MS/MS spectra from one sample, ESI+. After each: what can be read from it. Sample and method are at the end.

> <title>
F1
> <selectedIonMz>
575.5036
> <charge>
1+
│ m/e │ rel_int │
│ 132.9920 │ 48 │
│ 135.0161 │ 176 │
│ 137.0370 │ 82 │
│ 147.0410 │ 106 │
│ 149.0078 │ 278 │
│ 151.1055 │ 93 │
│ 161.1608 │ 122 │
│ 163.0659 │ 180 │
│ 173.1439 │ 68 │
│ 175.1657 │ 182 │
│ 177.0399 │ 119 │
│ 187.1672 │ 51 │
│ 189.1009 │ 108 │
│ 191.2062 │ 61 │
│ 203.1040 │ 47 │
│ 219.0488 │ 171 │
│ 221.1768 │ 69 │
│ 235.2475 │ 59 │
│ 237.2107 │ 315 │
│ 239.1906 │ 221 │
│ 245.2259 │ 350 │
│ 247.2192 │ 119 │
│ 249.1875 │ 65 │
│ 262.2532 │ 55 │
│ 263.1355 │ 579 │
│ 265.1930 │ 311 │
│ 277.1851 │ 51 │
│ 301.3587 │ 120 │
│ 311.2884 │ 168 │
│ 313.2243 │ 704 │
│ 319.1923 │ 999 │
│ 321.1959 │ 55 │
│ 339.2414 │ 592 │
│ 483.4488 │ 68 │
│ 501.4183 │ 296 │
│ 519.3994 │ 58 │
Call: Best ion formula, uncertain: C37H67O4+. Much of the strong signal is not assigned to this ion. Eluted at 933 s.

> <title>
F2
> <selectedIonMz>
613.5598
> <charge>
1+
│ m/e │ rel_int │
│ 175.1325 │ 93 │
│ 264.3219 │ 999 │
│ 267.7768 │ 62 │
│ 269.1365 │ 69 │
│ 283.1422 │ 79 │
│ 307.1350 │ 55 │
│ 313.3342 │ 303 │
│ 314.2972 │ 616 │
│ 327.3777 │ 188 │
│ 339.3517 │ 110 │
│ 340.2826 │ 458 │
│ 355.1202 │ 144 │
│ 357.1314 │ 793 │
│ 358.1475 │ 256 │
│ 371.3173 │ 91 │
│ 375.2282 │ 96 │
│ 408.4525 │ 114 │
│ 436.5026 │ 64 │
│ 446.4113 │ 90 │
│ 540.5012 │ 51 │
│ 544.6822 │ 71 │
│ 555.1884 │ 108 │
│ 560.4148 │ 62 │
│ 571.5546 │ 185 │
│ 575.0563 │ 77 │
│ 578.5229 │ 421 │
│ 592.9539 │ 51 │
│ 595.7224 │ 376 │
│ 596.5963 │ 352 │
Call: Best ion formula, uncertain: C37H74NO5+. The selected precursor is its M+1 isotope peak. Eluted at 964 s.

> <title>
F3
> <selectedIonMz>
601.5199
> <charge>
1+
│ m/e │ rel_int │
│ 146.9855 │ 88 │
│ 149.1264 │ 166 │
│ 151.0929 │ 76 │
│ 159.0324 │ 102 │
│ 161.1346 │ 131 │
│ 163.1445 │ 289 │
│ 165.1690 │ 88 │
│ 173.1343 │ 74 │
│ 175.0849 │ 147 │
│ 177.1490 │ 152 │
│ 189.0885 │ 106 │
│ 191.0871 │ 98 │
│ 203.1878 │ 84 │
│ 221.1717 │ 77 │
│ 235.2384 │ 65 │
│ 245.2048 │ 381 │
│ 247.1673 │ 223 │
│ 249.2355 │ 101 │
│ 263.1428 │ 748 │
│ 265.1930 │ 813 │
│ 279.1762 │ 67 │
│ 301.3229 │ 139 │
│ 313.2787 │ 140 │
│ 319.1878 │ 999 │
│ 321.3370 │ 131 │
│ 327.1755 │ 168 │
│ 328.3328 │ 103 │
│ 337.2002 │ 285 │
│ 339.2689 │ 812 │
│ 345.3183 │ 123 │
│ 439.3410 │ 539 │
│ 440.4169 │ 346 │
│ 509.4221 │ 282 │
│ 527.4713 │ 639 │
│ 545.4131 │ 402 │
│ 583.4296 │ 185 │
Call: Best ion formula, uncertain: C39H69O4+. Eluted at 931 s.

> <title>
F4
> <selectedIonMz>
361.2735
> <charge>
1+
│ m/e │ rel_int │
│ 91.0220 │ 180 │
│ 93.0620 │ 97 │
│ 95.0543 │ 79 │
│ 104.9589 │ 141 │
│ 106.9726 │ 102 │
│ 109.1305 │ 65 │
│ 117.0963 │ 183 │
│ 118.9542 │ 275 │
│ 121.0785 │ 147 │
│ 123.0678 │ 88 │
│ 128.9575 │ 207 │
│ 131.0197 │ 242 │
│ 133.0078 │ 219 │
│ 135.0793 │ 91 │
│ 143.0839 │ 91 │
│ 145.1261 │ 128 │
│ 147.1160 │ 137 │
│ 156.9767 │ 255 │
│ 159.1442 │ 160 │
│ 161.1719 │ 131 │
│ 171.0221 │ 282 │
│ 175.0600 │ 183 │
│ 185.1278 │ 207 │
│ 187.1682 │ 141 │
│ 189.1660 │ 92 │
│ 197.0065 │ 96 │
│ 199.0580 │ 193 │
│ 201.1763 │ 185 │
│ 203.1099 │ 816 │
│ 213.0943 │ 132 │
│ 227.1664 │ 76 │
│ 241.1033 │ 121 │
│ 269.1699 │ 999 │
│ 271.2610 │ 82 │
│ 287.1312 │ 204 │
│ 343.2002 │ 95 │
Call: Best ion formula, uncertain: C23H37O3+. This scan alone may not settle the call. Much of the strong signal is not assigned to this ion. Eluted at 69 s.

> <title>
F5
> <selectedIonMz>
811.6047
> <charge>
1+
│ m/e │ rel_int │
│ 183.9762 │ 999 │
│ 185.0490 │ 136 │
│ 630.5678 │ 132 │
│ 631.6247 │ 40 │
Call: Best ion formula, uncertain: C46H85NO8P+. The selected precursor is its M+1 isotope peak. Estimated probability 0.64. Eluted at 923 s.

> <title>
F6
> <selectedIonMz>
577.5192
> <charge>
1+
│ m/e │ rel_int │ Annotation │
│ 135.0215 │ 116 │  │
│ 137.0146 │ 45 │  │
│ 149.0058 │ 130 │  │
│ 151.0246 │ 70 │  │
│ 165.0693 │ 65 │  │
│ 221.0691 │ 48 │  │
│ 239.0425 │ 314 │  │
│ 247.1895 │ 288 │ C13H27O4+ │
│ 264.2043 │ 57 │  │
│ 265.2157 │ 999 │ C17H29O2+ │
│ 297.2231 │ 48 │ C21H29O+ │
│ 313.2232 │ 362 │  │
│ 321.2148 │ 139 │  │
│ 503.5399 │ 108 │  │
Call: Best ion formula, uncertain: C37H69O4+. Estimated probability 0.57. Eluted at 976 s.

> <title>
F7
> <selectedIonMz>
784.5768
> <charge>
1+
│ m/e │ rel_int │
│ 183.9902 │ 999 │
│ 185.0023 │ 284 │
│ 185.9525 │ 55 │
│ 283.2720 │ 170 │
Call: Tentatively the lipid PC 36:4 (C44H80NO8P, [M+H]+). The selected precursor is its M+2 isotope peak. Estimated probability 0.60. Eluted at 819 s.

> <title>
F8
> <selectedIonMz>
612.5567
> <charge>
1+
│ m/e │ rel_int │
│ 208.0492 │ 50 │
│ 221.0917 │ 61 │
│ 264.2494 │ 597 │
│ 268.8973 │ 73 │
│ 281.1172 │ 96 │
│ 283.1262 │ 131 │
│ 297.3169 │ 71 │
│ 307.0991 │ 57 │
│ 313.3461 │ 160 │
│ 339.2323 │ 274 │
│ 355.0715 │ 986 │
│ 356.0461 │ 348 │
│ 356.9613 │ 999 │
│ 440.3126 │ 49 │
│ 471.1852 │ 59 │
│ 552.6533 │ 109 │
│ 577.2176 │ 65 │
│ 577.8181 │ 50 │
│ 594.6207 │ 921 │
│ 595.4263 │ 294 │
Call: Best ion formula, uncertain: C37H74NO5+. This scan alone may not settle the call. Much of the strong signal is not assigned to this ion. Eluted at 932 s.

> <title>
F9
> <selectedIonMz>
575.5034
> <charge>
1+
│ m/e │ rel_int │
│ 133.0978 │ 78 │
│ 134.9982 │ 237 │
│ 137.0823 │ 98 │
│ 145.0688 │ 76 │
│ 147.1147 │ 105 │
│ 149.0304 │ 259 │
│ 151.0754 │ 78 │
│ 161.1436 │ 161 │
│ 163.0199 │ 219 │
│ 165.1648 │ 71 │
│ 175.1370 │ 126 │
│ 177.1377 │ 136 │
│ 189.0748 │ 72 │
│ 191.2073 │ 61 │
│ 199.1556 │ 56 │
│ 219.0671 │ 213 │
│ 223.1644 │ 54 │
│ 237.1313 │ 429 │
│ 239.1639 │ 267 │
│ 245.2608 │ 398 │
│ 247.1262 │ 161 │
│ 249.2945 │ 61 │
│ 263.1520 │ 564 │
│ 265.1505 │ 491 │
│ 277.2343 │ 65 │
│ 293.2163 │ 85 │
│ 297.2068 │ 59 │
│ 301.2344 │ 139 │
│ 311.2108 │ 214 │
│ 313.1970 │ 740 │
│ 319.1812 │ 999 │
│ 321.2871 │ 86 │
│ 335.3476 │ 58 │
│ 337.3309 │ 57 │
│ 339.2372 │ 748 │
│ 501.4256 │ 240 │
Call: Best ion formula, uncertain: C37H67O4+. Much of the strong signal is not assigned to this ion. Eluted at 869 s.

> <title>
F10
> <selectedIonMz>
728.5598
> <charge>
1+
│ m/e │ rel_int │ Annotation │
│ 339.2956 │ 100 │  │
│ 390.2388 │ 999 │ C19H37NO5P+ │
│ 710.4880 │ 131 │  │
Call: Likely the lipid PE O-36:3 (C41H78NO7P, [M+H]+). Estimated probability 0.72. Eluted at 927 s.

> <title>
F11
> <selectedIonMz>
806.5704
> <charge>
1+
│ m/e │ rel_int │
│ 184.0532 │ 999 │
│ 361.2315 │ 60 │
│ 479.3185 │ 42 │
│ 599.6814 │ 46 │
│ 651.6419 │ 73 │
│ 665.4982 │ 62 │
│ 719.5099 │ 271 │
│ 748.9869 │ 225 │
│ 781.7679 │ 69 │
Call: Ion C46H81NO8P+, likely [M+H]+ of C46H80NO8P; structure open. This scan alone may not settle the call. Estimated probability 0.79. Eluted at 678 s.

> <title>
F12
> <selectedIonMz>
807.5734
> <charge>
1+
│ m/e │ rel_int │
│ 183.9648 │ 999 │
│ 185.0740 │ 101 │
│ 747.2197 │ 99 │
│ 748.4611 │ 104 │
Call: Tentatively the lipid PC 38:6 (C46H80NO8P, [M+H]+). The selected precursor is its M+1 isotope peak. Estimated probability 0.54. Eluted at 843 s.

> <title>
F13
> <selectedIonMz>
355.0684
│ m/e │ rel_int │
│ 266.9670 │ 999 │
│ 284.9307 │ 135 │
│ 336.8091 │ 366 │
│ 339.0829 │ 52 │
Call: Reads as inorganic or metal-containing ion. Estimated probability 0.65. Eluted at 11 s.

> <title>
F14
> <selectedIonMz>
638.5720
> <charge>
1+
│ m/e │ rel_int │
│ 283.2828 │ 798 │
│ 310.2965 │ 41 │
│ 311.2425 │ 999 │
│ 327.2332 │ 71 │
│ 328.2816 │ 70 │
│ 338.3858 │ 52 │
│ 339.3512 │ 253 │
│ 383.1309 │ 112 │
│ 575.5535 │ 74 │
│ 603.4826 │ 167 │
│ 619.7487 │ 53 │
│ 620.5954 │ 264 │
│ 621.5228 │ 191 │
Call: Best ion formula, uncertain: C39H76NO5+. This scan alone may not settle the call. Much of the strong signal is not assigned to this ion. Eluted at 915 s.

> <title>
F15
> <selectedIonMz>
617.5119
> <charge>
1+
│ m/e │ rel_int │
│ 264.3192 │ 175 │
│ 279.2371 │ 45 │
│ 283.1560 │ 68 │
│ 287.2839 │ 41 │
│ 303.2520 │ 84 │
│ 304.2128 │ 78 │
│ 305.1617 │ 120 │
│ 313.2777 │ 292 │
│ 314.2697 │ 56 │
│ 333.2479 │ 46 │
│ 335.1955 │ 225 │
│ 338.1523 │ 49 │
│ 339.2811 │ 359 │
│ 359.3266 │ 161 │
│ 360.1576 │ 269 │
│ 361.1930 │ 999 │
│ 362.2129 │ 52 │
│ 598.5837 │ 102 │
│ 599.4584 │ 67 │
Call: Best ion formula, uncertain: C37H70NaO5+. This ion alone may not settle the call. Much of the strong signal is not assigned to this ion. Eluted at 936 s.

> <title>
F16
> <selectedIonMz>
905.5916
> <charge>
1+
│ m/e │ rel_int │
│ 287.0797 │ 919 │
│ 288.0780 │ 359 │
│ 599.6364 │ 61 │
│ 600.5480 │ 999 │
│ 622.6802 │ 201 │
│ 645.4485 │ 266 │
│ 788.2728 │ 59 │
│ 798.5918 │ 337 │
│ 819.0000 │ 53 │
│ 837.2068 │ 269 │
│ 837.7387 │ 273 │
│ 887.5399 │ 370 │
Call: Best ion formula, uncertain: C47H87NO13P+. The selected precursor is its M+1 isotope peak. Estimated probability 0.67. Eluted at 659 s.

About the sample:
Source: Mus musculus
MS platform: LTQ-FT Thermo Scientific
Material: hepatocyte lipid droplets
Genotype: wild type
Method: TG positive mode LC-MS, LTQ ion trap
Treatment: fed high-fat diet
Dataset: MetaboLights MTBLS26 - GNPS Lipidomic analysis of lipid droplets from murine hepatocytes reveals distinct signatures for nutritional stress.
